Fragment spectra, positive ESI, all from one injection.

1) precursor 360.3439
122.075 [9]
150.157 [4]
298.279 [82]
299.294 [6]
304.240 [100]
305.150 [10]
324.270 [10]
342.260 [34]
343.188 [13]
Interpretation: Ion formula probably C21H46NO3+. This scan alone may not settle the call. RT = 19.3 min

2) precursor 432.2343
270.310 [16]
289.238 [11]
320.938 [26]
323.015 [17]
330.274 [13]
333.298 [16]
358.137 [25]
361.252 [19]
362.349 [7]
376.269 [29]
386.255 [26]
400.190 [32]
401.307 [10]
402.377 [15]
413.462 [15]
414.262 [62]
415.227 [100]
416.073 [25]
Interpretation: Ion formula probably C24H34NO6+. This scan alone may not settle the call. Much of the strong signal is not assigned to this ion. RT = 19.3 min

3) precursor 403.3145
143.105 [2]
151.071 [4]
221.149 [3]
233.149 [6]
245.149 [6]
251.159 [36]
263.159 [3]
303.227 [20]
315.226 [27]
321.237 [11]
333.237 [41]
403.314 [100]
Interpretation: Tentative formulas, best first: C24H44NaO3+ 0.11. RT = 19.3 min

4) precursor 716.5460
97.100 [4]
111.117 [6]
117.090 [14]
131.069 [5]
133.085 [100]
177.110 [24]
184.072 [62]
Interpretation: Small ions: 133.085 C6H13O3+, 131.069 C6H11O3+, 117.090 C6H13O2+, 111.117 C8H15+. Possible markers: 133.085 (polyethylene glycol unit). RT = 19.3 min

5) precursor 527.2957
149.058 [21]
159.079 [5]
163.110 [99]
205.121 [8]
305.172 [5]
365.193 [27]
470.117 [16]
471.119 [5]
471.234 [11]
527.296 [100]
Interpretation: Ion C31H43O7+, likely [M+H]+ of C31H42O7; structure open. RT = 19.4 min.
Peak assignments: 149.058 = C9H9O2+ | 159.079 = C11H11O+ | 163.110 = C11H15O+ | 205.121 = C13H17O2+ | 305.172 = C18H25O4+ | 365.193 = C20H29O6+ loss of C11H14O | 471.234 = C27H35O7+ loss of C4H8 | 527.296 = C31H43O7+ (precursor)
Candidates, with the chance of each: CC(C)(C)c1cc(CCC(=O)OCC2(COC(=O)CCc3ccc(O)c(C(C)(C)C)c3)COC2)ccc1O as [M+H]+ (in silico) 0.17 | CC(C)(C)c1cc(CCC(=O)OCC(CO)(CO)COC(=O)CCc2ccc(O)c(C(C)(C)C)c2)ccc1O as [M+H-H2O]+ 0.10 | none of these 0.73

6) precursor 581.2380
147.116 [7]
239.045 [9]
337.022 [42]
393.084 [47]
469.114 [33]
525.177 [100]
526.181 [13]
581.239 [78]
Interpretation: Neutral losses: C4H8 to 525.177. Small ions: 147.116 C11H15+. RT = 19.4 min

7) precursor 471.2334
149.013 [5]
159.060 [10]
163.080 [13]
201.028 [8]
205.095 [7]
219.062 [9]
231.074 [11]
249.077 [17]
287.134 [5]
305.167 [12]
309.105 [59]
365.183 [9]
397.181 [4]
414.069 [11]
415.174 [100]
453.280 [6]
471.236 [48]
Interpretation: Ion formula C27H35O7+; adduct and structure open. This scan alone may not settle the call. RT = 19.4 min

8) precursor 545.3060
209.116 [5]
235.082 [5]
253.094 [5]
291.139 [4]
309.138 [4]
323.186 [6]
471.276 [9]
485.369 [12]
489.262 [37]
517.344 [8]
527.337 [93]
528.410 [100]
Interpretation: Ion formula probably C31H45O8+. Another ion of the same compound would help confirm this. Much of the strong signal is not assigned to this ion. RT = 19.4 min

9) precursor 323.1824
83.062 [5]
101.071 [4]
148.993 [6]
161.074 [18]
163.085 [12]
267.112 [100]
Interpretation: Ion formula probably C18H27O5+. This scan alone may not settle the call. Much of the strong signal is not assigned to this ion. RT = 19.5 min

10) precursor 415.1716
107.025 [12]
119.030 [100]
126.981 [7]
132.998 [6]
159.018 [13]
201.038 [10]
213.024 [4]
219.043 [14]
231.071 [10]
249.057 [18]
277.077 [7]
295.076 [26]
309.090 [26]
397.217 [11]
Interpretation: Ion formula C23H27O7+; adduct and structure open. This scan alone may not settle the call. Much of the strong signal is not assigned to this ion. RT = 19.5 min

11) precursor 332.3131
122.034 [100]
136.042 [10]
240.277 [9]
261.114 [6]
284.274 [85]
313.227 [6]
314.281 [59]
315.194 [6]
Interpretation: Ion formula probably C19H42NO3+. This scan alone may not settle the call. RT = 19.5 min

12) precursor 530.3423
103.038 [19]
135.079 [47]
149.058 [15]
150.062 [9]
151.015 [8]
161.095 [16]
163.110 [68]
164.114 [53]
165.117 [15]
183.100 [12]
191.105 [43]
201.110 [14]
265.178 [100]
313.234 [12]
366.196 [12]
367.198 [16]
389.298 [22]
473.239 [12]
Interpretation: Small ions: 163.110 C11H15O+, 135.079 C9H11O+, 103.038 C4H7O3+. RT = 19.5 min

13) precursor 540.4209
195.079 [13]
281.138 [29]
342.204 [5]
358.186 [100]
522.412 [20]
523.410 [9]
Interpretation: Ion formula probably C31H58NO6+. This scan alone may not settle the call. RT = 19.5 min

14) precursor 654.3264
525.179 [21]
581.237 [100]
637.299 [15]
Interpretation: Ion formula probably C33H54NO8P2+. RT = 19.5 min.
Peak assignments: 581.237 = C29H43O8P2+ loss of C4H11N | 637.299 = C33H51O8P2+ loss of NH3
Candidates for C33H50O8P2 [M+NH4]+, with the chance of each: CC(C)(C)c1ccc(OP2(=O)OCC3(CO2)COP(=O)(Oc2ccc(C(C)(C)C)cc2C(C)(C)C)OC3)c(C(C)(C)C)c1 0.33 | none of these 0.67

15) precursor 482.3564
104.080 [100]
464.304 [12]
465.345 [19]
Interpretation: Ion formula C24H53NO6P+; adduct and structure open. This scan alone may not settle the call. Much of the strong signal is not assigned to this ion. RT = 19.6 min

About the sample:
Sample origin: Homo sapiens
Instrument: LTQ Orbitrap Velos
Preparation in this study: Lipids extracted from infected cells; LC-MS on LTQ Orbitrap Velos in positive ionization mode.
Sample metadata: treatment: icSARS-CoV delta ORF6 mutant infection; time: 72 h post-infection; method: lipidomics, positive ionization, LTQ Orbitrap Velos; strain: 2B4; material: cells; dose: MOI 5
Dataset: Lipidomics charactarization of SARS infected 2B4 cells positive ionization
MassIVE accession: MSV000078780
